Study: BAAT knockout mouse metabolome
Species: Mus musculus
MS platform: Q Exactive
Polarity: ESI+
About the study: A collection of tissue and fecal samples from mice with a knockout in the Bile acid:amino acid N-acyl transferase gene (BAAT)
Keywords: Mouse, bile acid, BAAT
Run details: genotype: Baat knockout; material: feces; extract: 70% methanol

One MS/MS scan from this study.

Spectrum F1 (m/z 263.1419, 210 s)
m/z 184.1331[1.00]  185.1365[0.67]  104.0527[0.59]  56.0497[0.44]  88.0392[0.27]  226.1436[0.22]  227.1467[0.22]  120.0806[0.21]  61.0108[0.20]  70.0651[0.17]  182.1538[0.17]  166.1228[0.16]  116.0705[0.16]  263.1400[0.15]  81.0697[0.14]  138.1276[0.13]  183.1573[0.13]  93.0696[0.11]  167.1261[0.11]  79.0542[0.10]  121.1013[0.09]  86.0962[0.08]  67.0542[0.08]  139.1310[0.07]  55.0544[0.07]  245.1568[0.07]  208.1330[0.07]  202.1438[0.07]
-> Likely formula C11H22N2O3S ([M+H]+, ion C11H23N2O3S+). Class: Carboxylic acids and derivatives. A better scan would help confirm this. Confidence 0.91.
Peak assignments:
263.1400 = precursor
202.1438 = C10H20NO3+ (loss of CH3NS)
184.1331 = C10H18NO2+ (loss of CH5NOS)
182.1538 = C11H20NO+ (loss of H3NO2S)
166.1228 = C10H16NO+ (loss of CH7NO2S)
138.1276 = C9H16N+
121.1013 = C9H13+
120.0806 = C8H10N+
116.0705 = C5H10NO2+
104.0527 = C4H10NS+
93.0696 = C7H9+
88.0392 = C3H6NO2+
86.0962 = C5H12N+
81.0697 = C6H9+
79.0542 = C6H7+
70.0651 = C4H8N+
67.0542 = C5H7+
61.0108 = C2H5S+
56.0497 = C3H6N+
55.0544 = C4H7+
Ranked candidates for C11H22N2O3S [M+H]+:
0.30 methionylisoleucine, CCC(C)C(NC(=O)C(N)CCSC)C(=O)O
0.16 Met-Leu, CSCCC(N)C(=O)NC(CC(C)C)C(=O)O
0.54 other
